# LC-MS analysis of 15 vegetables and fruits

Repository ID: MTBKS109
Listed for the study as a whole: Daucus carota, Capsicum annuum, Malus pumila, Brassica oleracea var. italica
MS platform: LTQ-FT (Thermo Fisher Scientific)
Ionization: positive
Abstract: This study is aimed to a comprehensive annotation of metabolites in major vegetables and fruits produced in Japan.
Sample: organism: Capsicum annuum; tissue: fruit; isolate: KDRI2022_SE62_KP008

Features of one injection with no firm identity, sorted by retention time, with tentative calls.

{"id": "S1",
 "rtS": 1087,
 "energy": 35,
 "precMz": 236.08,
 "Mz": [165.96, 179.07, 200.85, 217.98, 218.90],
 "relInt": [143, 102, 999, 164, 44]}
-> Ion formula probably C8H14NO7+. This spectrum alone may not be enough to confirm it.

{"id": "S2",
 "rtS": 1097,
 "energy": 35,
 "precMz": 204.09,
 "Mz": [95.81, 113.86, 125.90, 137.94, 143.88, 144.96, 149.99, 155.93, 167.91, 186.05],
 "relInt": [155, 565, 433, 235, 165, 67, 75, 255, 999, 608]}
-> Ion formula probably C8H14NO5+. This spectrum alone may not be enough to confirm it.

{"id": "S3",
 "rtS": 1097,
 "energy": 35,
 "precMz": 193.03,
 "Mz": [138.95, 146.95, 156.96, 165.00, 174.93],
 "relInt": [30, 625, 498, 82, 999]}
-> Ion formula probably C6H9O7+. This spectrum alone may not be enough to confirm it.
